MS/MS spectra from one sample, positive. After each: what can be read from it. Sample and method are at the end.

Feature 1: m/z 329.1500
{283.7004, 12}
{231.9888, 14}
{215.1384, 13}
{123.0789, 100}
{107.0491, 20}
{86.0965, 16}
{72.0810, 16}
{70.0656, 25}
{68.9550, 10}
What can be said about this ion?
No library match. Formula: undetermined. By mass alone: 107.0491 C7H7O+, 86.0965 C5H12N+, 72.0810 C4H10N+, 70.0656 C4H8N+. tR 167 s.

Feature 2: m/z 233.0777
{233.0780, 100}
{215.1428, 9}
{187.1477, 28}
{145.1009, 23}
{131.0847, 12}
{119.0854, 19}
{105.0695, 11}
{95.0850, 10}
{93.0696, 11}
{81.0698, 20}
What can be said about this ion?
Assigned ions: 131.0847 C10H11+, 119.0854 C9H11+, 105.0695 C8H9+, 95.0850 C7H11+, 93.0696 C7H9+, 81.0698 C6H9+. Likely formula C11H14O4 ([M+Na]+, ion C11H14NaO4+). Estimated probability 0.81. tR 207 s.
Chance of each structure for C11H14O4 [M+Na]+: COc1ccc(CCC(=O)O)cc1OC: 0.13; not listed: 0.87

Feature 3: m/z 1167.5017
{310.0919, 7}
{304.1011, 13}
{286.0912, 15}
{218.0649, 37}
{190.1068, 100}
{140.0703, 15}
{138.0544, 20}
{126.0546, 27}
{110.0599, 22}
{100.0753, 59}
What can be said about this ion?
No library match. Formula: undetermined. By mass alone: 140.0703 C7H10NO2+, 126.0546 C6H8NO2+, 110.0599 C6H8NO+, 100.0753 C5H10NO+. tR 151 s.

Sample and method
Organism or sample type: Mus musculus
MS platform: Q Exactive
Run details: strain: C57BL/6N; latitude and longitude as deposited: 42.06 N, 87.67 W; method: C18 reverse phase, positive mode, Q Exactive; sleep: ad libitum; treatment: BBS (control); time: post stress; extract: methanol-water (1:1); material: stool
Project: ONR Primary - Stool
